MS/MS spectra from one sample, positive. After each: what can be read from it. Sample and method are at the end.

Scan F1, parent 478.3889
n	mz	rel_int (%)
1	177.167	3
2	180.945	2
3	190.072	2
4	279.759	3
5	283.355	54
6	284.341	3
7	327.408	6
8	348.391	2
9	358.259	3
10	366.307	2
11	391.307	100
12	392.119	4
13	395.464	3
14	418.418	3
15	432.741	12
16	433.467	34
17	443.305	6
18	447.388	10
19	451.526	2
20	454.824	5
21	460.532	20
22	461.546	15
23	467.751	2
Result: Tentative composition C29H52NO4+. RT = 15.2 min

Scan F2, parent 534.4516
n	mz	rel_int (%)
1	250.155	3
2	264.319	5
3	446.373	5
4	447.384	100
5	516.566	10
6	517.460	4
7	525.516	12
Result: Tentative composition C33H60NO4+. RT = 15.9 min.
Peak formulas, by exact mass: 447.384: C29H51O3+

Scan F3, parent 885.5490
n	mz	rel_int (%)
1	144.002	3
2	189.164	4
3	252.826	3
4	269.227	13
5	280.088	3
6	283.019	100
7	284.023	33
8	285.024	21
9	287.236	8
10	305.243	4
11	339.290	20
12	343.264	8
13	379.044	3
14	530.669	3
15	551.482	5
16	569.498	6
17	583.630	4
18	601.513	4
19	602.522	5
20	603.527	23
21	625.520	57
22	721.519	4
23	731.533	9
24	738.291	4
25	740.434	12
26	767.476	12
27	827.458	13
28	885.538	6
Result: Tentative composition C47H82O13P+. RT = 16.0 min

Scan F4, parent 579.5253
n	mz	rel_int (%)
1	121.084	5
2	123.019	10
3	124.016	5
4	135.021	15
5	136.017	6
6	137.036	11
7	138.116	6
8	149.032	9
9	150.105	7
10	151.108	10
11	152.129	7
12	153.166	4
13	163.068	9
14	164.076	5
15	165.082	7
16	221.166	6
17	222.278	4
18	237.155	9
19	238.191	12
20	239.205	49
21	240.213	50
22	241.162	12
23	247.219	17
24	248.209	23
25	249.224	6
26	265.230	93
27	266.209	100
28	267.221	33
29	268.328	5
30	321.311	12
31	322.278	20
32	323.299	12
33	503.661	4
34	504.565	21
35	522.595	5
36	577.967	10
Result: Tentative composition C37H69O4+. What was isolated is the M+2 isotope of that ion. RT = 17.5 min

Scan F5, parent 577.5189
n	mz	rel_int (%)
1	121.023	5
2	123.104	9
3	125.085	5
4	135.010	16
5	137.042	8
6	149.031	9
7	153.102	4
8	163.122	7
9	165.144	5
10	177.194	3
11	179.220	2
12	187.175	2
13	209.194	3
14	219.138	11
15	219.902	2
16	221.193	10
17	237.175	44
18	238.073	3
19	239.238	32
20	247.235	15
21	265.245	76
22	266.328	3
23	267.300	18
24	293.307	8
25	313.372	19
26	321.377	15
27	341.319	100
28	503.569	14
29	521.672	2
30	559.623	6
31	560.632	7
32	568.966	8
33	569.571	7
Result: The ion is C37H69O4+. A better scan would help confirm this. Much of the strong signal is not assigned to this ion. RT = 18.3 min

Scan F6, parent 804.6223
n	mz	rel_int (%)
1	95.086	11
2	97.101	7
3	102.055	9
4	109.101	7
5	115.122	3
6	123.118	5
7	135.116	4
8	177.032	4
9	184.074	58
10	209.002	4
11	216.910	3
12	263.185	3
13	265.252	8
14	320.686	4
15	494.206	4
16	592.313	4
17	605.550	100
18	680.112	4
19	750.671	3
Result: By mass alone: 109.101 C8H13+, 102.055 C4H8NO2+, 97.101 C7H13+, 95.086 C7H11+. Formula: undetermined. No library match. RT = 20.0 min

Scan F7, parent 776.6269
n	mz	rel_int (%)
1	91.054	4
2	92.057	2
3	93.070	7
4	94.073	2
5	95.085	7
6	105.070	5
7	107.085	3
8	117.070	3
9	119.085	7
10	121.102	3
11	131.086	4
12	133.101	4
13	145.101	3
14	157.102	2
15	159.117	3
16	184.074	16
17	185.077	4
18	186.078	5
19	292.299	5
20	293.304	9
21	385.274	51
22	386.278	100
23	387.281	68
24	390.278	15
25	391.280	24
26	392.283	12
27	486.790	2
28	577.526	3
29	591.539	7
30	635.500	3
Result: By mass alone: 119.085 C9H11+, 105.070 C8H9+, 95.085 C7H11+, 93.070 C7H9+. Formula: undetermined. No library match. RT = 20.3 min

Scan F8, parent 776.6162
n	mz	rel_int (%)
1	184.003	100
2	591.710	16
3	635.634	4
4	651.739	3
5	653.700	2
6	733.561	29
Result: Tentative composition C43H87NO8P+. RT = 22.6 min

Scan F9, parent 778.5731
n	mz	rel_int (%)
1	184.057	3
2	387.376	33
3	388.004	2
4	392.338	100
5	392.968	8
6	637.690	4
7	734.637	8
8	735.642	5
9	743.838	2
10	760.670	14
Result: Tentative composition C45H81NO7P+. RT = 22.8 min

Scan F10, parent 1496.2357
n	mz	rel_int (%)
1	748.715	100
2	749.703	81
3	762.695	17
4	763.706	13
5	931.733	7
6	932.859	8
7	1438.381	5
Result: Tentative composition C84H173N2O14P2+. This ion alone may not settle the call. Much of the strong signal is not assigned to this ion. RT = 23.1 min

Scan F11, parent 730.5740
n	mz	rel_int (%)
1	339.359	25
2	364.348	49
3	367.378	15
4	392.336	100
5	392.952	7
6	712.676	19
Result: The ion is C41H81NO7P+. A better scan would help confirm this. RT = 23.4 min

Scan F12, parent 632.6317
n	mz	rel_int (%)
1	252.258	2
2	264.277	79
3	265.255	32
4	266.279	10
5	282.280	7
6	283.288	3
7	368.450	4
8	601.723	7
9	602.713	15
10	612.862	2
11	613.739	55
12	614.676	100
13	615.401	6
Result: The ion is C42H82NO2+. A better scan would help confirm this. Much of the strong signal is not assigned to this ion. RT = 24.7 min

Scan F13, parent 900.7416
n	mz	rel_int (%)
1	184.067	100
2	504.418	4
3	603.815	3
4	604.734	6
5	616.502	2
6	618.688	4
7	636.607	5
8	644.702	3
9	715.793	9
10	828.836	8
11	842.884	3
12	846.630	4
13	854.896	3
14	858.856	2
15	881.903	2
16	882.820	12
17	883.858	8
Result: Tentative composition C52H103NO8P+. RT = 26.1 min

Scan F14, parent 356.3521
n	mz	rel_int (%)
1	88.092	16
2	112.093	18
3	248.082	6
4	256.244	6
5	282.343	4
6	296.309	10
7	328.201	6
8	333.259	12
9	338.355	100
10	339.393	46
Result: Tentative composition C22H46NO2+. RT = 26.2 min

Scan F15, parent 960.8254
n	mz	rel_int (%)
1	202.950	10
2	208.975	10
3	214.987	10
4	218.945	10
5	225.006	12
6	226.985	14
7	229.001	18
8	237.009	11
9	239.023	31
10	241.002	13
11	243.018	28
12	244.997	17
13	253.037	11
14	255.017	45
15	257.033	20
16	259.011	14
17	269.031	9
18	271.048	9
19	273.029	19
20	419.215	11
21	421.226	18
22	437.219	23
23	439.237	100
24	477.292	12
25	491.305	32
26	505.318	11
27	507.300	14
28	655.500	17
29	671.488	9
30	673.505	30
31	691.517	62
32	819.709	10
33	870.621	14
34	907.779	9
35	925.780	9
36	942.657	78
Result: Formula: undetermined. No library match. RT = 26.6 min

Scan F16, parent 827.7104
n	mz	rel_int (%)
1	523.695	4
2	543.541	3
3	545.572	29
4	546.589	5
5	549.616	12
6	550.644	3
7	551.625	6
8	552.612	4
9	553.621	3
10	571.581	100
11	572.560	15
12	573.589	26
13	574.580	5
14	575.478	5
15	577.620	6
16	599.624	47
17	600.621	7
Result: The ion is C51H96NaO6+. A better scan would help confirm this. RT = 28.0 min

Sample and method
Organism: Homo sapiens
Instrument: LTQ Orbitrap Velos
Method: positive ion mode lipidomics, LC-MS/MS
Material: cultured cells (lipid extract)
Genotype: empty vector control
Strain: HEK293T cell line
Study: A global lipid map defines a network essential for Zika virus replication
